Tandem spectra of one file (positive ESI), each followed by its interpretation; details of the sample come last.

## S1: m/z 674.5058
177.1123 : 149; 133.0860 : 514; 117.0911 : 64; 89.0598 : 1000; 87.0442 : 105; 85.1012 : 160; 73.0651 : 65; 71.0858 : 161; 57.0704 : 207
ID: [M+NH4]+ of C33H68O12; a weak lead is CCCCCCCCCCCOCCOCCOCCOCCOCCOCCOCCOCCOCCOCCOCCO or something close to it. Likely class: Organooxygen compounds. (p = 0.66). Eluted at 4.6 min.
Fragment ions: 57.0704: C4H9+; 71.0858: C5H11+; 73.0651: C4H9O+; 85.1012: C6H13+; 87.0442: C4H7O2+; 89.0598: C4H9O2+; 117.0911: C6H13O2+; 133.0860: C6H13O3+; 177.1123: C8H17O4+
Chance of each structure for C33H68O12 [M+NH4]+: CCCCCCCCCCCOCCOCCOCCOCCOCCOCCOCCOCCOCCOCCOCCO, p=66%; other, p=34%

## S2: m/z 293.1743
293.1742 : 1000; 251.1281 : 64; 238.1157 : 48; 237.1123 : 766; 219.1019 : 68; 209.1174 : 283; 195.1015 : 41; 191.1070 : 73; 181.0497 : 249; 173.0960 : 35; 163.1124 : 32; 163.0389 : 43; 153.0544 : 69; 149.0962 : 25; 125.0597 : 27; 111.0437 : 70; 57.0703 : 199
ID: Ion C17H25O4+, likely [M+H]+ of C17H24O4; structure open. (p = 0.81). Eluted at 4.5 min.
Fragment ions: 57.0703: C4H9+; 111.0437: C6H7O2+; 153.0544: C8H9O3+; 163.0389: C9H7O3+; 163.1124: C11H15O+; 173.0960: C12H13O+; 181.0497: C9H9O4+; 191.1070: C12H15O2+; 195.1015: C11H15O3+ (C6H10O lost); 209.1174: C12H17O3+ (C5H8O lost); 219.1019: C13H15O3+ (C4H10O lost); 237.1123: C13H17O4+ (C4H8 lost); 251.1281: C14H19O4+ (C3H6 lost); 293.1742: precursor

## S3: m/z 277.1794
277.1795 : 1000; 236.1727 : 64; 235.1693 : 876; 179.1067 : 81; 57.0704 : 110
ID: [M+H]+ of C17H24O3; a weak lead is (2,6-ditert-butyl-4-formylphenyl) acetate, CC(=O)Oc1c(C(C)(C)C)cc(C=O)cc1C(C)(C)C or something close to it. (p = 0.51). Eluted at 4.5 min.
Fragment ions: 57.0704: C4H9+; 179.1067: C11H15O2+ (C6H10O lost); 235.1693: C15H23O2+ (C2H2O lost); 277.1795: precursor
Chance of each structure for C17H24O3 [M+H]+: (2,6-ditert-butyl-4-formylphenyl) acetate, CC(=O)Oc1c(C(C)(C)C)cc(C=O)cc1C(C)(C)C, p=27%; (2,4-ditert-butyl-6-formylphenyl) acetate, CC(=O)Oc1c(C=O)cc(C(C)(C)C)cc1C(C)(C)C, p=5%; (3,6-ditert-butyl-2-formylphenyl) acetate, CC(=O)Oc1c(C(C)(C)C)ccc(C(C)(C)C)c1C=O, p=3%; CC(=O)OC=C1C=C(C(C)(C)C)C(=O)C(C(C)(C)C)=C1, p=3%; other, p=62%

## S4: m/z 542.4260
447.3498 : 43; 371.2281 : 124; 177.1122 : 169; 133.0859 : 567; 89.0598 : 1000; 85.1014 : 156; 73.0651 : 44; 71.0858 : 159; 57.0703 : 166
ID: [M+NH4]+ of C27H56O9; a weak lead is CCCCCCCCCCCOCCOCCOCCOCCOCCOCCOCCOCCO or something close to it. (p = 0.61). Eluted at 4.6 min.
Fragment ions: 57.0703: C4H9+; 71.0858: C5H11+; 73.0651: C4H9O+; 85.1014: C6H13+; 89.0598: C4H9O2+; 133.0859: C6H13O3+; 177.1122: C8H17O4+; 371.2281: C16H35O9+
Chance of each structure for C27H56O9 [M+NH4]+: CCCCCCCCCCCOCCOCCOCCOCCOCCOCCOCCOCCO, p=61%; other, p=39%

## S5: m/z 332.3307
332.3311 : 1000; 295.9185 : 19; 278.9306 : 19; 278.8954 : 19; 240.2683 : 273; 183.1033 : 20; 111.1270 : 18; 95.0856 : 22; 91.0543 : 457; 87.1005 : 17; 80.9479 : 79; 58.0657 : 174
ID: Likely Benzyl-dimethyl-tetradecylammonium, CCCCCCCCCCCCCC[N+](C)(C)Cc1ccccc1 or a close isomer (C23H42N, [M]+). (p = 0.84). Eluted at 4.6 min.
Fragment ions: 58.0657: C3H8N+; 91.0543: C7H7+; 95.0856: C7H11+; 240.2683: C16H34N+ (C7H8 lost); 332.3311: precursor
Chance of each structure for C23H42N [M]+: Benzyl-dimethyl-tetradecylammonium, CCCCCCCCCCCCCC[N+](C)(C)Cc1ccccc1, p=84%; other, p=16%

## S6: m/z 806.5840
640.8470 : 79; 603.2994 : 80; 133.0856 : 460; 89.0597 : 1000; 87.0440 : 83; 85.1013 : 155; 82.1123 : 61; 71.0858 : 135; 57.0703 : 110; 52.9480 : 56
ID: [M+NH4]+ of C39H80O15; a weak lead is CCCCCCCCCCCOCCOCCOCCOCCOCCOCCOCCOCCOCCOCCOCCOCCOCCOCCO or something close to it. Likely class: Organooxygen compounds. A better scan would help confirm this. (p = 0.51). Eluted at 4.6 min.
Fragment ions: 57.0703: C4H9+; 71.0858: C5H11+; 85.1013: C6H13+; 87.0440: C4H7O2+; 89.0597: C4H9O2+; 133.0856: C6H13O3+
Chance of each structure for C39H80O15 [M+NH4]+: CCCCCCCCCCCOCCOCCOCCOCCOCCOCCOCCOCCOCCOCCOCCOCCOCCOCCO, p=27%; other, p=73%

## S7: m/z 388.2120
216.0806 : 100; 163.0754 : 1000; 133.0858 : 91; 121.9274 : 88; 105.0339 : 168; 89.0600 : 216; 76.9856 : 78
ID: Ion formula probably C22H30NO5+. (p = 0.90). Eluted at 4.5 min.
Fragment ions: 105.0339: C7H5O+; 163.0754: C10H11O2+

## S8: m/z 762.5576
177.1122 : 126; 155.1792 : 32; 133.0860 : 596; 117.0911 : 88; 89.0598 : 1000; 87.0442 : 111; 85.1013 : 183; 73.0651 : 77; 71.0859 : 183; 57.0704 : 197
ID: Ion C37H80NO14+, likely [M+NH4]+ of C37H76O14; structure open. Likely class: Organooxygen compounds. (p = 0.86). Eluted at 4.6 min.
Fragment ions: 57.0704: C4H9+; 71.0859: C5H11+; 73.0651: C4H9O+; 85.1013: C6H13+; 87.0442: C4H7O2+; 89.0598: C4H9O2+; 117.0911: C6H13O2+; 133.0860: C6H13O3+; 177.1122: C8H17O4+
Chance of each structure for C37H76O14 [M+NH4]+: CCCCCCCCCCCOCCOCCOCCOCCOCCOCCOCCOCCOCCOCCOCCOCCOCCO, p=48%; other, p=52%

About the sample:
Source given for the study: environmental samples
Instrument: Q Exactive
Preparation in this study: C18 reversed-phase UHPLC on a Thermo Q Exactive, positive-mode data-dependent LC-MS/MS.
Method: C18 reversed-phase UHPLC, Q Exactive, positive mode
Title: EMP 500 Metabolomics
Repository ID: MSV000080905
